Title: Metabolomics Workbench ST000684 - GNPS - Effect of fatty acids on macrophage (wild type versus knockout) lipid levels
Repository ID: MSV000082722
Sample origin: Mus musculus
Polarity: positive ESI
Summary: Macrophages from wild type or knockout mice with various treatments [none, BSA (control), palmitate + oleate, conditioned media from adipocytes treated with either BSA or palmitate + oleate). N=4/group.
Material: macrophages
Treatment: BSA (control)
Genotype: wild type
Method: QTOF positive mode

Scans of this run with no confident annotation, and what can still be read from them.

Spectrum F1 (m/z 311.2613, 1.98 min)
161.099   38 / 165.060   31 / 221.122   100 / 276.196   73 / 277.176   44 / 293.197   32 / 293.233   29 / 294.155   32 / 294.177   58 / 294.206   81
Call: Formula: undetermined. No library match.

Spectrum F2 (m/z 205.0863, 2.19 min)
65.041   3 / 102.962   3 / 103.008   4 / 118.068   3 / 121.029   8 [C7H5O2+ loss of C5H8O] / 149.023   100 [C8H5O3+ loss of C4H8] / 170.114   3 / 170.972   4 / 188.090   4 / 205.085   10 [C12H13O3+ (precursor)]
Call: Likely Monobutyl phthalate, CCCCOC(=O)c1ccccc1C(=O)O or a close isomer (C12H14O4, [M+H-H2O]+). Likely class: Benzene and substituted derivatives.
Possible structures for C12H14O4 [M+H-H2O]+ (probability): Monobutyl phthalate, CCCCOC(=O)c1ccccc1C(=O)O, p=38%; something else, p=62%

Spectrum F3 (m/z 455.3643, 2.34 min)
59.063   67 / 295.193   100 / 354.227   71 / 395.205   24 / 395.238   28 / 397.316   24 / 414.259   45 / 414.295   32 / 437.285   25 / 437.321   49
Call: Ion formula probably C27H48N2NaO2+. Another ion of the same compound would help confirm this.

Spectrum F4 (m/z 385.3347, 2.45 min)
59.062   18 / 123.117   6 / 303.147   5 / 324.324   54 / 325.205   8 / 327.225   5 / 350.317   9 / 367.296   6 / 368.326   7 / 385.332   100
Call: Fragments with one fitting formula: 123.117 C9H15+. Formula: undetermined. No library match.

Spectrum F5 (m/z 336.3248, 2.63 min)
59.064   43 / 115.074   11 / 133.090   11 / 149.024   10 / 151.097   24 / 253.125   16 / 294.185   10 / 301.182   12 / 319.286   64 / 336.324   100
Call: Formula: undetermined. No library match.

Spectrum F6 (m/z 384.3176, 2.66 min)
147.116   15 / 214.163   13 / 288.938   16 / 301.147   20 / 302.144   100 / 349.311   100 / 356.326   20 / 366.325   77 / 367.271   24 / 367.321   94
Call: Formula: undetermined. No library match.

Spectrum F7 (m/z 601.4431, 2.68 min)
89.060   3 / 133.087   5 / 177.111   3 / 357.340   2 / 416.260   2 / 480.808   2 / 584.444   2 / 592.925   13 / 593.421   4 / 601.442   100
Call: Fragments with one fitting formula: 133.087 C6H13O3+, 89.060 C4H9O2+. Possible markers: 133.087 (polyethylene glycol unit), 89.060 (polyethylene glycol unit). Formula: undetermined. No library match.

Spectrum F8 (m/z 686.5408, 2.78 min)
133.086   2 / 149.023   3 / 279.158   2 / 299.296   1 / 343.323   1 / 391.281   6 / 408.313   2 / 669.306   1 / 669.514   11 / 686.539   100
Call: Losses from the precursor: NH3 to 669.514. Formula: undetermined. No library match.
